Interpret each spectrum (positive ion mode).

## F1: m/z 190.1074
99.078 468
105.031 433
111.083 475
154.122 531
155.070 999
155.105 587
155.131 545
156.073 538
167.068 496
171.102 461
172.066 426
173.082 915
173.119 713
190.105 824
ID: Losses from the precursor: H2O + NH3 to 155.070. Formula: undetermined. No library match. Elutes at 1.7 min.

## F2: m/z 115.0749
87.043 296 C4H7O2+ (C2H4 lost)
97.064 213 C6H9O+ (H2O lost)
97.101 224
98.067 104
115.076 999 C6H11O2+ precursor
ID: C6H11O2+; most likely C6H10O2 as [M+H]+. No structure assigned. This scan alone may not settle the call. (p = 0.88). Elutes at 1.8 min.
Possible structures for C6H10O2 [M+H]+ (probability): Ethyl methacrylate, C=C(C)C(=O)OCC, p=0.27; Ethyl crotonate, CC=CC(=O)OCC, p=0.18; 1-oxaspiro[3.3]heptan-6-ol, OC1CC2(CCO2)C1, p=0.06; other, p=0.49

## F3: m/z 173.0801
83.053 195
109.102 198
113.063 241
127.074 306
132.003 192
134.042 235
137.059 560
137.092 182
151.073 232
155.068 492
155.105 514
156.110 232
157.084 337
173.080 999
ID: Tentative composition C8H13O4+. This scan alone may not settle the call. Much of the strong signal is not assigned to this ion. Elutes at 1.8 min.

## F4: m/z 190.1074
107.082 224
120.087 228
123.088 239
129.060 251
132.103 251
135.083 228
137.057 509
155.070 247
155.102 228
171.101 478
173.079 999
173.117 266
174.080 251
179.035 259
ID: Composition C8H16NO4+; not identified further. Much of the strong signal is not assigned to this ion. Elutes at 1.8 min.

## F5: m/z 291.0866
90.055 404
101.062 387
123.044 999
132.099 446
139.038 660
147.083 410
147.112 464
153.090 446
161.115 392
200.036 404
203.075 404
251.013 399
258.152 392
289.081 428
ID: C15H15O6+; most likely C15H14O6 as [M+H]+. No structure assigned. Much of the strong signal is not assigned to this ion. Elutes at 1.8 min.

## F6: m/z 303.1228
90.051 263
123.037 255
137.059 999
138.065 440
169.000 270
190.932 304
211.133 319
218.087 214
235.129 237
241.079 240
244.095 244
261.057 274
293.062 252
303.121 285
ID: Composition C17H19O5+; not identified further. This scan alone may not settle the call. Much of the strong signal is not assigned to this ion. Elutes at 1.8 min.

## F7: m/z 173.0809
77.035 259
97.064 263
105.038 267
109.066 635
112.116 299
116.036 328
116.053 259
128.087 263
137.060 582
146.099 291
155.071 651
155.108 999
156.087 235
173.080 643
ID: C8H13O4+; most likely C8H12O4 as [M+H]+. No structure assigned. Much of the strong signal is not assigned to this ion. Elutes at 1.8 min.

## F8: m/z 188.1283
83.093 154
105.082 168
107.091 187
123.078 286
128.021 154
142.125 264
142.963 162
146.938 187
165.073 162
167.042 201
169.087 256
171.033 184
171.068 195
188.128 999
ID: Tentative composition C9H18NO3+. Much of the strong signal is not assigned to this ion. Elutes at 1.9 min.

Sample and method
Species: Homo sapiens
MS platform: maXis
Preparation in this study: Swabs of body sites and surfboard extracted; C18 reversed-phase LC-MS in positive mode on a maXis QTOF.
Material: skin swab: Foot
Method: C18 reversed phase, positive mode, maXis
Data set: Surferbiome Ireland
Keywords: surfer, american gut
